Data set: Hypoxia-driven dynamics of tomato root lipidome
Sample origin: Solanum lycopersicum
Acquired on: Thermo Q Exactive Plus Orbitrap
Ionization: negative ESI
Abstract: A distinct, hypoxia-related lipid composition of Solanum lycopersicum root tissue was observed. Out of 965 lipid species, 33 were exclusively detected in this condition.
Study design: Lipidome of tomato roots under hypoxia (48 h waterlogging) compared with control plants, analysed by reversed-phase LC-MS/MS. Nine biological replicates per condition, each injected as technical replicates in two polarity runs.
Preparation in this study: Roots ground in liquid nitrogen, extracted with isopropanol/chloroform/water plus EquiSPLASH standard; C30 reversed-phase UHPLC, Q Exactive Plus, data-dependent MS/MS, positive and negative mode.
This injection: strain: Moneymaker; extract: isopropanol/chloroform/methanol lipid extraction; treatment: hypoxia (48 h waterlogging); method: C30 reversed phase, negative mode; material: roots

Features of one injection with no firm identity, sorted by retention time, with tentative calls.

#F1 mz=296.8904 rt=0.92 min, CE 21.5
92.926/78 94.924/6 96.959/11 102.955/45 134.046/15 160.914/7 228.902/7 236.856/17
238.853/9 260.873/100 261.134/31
Reads as inorganic or metal-containing ion. (p = 0.65) The spectrum may be mixed.

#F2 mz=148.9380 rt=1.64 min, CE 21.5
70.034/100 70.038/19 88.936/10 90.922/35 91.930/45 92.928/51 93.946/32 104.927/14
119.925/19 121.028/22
Reads as inorganic or metal-containing ion. (p = 0.80) The spectrum may be mixed.

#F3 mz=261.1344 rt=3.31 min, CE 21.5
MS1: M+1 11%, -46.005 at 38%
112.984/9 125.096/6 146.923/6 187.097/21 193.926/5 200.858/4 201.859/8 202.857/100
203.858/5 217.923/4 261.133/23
Ion formula probably C12H21O6-. Some main peaks are unassigned, so the spectrum may be mixed.

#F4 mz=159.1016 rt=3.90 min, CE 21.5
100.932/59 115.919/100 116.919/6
Reads as inorganic or metal-containing ion. (p = 0.80) The spectrum may be mixed.

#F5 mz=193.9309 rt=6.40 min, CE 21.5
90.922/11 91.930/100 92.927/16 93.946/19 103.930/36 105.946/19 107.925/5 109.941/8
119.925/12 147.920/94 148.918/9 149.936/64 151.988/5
Reads as inorganic or metal-containing ion. (p = 0.65) The spectrum may be mixed.

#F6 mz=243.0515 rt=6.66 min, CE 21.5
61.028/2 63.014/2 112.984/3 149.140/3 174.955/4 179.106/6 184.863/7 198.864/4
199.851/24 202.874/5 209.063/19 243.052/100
Mass differences fit H2S to 209.063.

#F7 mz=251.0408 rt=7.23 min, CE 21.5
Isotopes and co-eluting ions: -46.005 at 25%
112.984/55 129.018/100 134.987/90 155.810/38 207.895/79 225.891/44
Ion formula probably C8H11O9-. Some main peaks are unassigned, so the spectrum may be mixed.

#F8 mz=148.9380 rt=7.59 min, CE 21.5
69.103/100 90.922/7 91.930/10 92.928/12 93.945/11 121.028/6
Reads as inorganic or metal-containing ion. (p = 0.80) The spectrum may be mixed.

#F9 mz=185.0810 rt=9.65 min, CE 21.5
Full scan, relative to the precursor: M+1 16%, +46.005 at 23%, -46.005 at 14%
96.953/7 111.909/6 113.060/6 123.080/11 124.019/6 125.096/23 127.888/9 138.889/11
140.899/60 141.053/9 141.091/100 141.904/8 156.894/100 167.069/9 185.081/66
Mass differences fit CO2 to 141.091.

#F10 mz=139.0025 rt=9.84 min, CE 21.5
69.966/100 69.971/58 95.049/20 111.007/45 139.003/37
Reads as inorganic or metal-containing ion. (p = 0.65)

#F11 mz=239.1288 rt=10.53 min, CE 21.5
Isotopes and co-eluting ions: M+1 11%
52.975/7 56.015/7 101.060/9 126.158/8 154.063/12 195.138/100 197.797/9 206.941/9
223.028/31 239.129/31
Ion formula probably C13H19O4-. This spectrum alone may not be enough to confirm it. (p = 0.73).
Peaks: 154.063 C8H10O3-• | 195.138 C12H19O2- (loss of CO2) | 239.129 C13H19O4- precursor

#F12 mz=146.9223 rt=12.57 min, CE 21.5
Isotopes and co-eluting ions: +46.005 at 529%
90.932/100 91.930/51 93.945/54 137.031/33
Reads as inorganic or metal-containing ion. (p = 0.80)

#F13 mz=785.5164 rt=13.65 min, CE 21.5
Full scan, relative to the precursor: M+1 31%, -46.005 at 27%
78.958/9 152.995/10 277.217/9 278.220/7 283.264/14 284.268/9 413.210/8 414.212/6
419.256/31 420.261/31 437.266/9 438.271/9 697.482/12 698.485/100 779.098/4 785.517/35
Ion formula C42H75NO10P-; adduct and structure open. What was isolated is the M+1 isotope of that ion.

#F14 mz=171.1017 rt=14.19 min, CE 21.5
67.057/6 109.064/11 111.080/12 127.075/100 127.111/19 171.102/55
Not annotated. The spectrum may be mixed.

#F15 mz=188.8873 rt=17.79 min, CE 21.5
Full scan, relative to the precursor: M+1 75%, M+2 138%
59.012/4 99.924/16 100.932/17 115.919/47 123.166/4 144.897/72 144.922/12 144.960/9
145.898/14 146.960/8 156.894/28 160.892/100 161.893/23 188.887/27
Reads as inorganic or metal-containing ion. (p = 0.80)

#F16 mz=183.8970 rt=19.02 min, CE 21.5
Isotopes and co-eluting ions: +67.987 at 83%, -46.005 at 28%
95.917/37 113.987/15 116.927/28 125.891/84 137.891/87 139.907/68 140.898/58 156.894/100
Reads as inorganic or metal-containing ion. (p = 0.80)

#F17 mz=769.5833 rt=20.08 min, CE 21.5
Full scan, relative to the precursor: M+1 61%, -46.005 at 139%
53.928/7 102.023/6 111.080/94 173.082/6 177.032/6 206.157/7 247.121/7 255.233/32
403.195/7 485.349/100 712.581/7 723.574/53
Ion formula C44H81O10-; adduct and structure open.

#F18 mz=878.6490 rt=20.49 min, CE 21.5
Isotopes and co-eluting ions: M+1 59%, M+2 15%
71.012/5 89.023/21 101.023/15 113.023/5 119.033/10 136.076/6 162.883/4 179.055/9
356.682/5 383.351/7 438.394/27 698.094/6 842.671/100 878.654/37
C48H93ClNO10-; most likely C48H93NO10 as [M+Cl]-. No structure assigned. (p = 0.81).
Peaks: 136.076 C8H10NO- | 438.394 C27H52NO3- | 842.671 C48H92NO10- (loss of HCl) | 878.654 C48H93ClNO10- precursor

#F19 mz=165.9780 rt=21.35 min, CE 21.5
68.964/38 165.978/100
Reads as inorganic or metal-containing ion. (p = 0.65)

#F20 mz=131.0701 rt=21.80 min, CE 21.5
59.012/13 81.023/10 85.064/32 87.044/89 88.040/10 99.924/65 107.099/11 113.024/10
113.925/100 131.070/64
Mass differences fit CH2O2 to 85.064. The spectrum may be mixed.

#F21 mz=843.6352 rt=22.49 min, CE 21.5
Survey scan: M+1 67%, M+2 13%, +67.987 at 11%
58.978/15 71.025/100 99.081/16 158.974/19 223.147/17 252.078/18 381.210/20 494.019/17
Unassigned.

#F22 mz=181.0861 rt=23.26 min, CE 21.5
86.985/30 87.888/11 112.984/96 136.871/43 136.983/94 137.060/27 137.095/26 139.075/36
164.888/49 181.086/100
Mass differences fit C2H2O to 139.075. The spectrum may be mixed.

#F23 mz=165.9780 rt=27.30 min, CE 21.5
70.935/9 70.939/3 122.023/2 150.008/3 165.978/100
Reads as inorganic or metal-containing ion. (p = 0.65) The spectrum may be mixed.

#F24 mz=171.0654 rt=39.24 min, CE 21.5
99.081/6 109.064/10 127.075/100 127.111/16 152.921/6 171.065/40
Mass differences fit CO2 to 127.075.

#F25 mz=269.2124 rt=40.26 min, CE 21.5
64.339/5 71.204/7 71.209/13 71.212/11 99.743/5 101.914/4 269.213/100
Ion formula probably C16H29O3-. This scan alone may not settle the call.
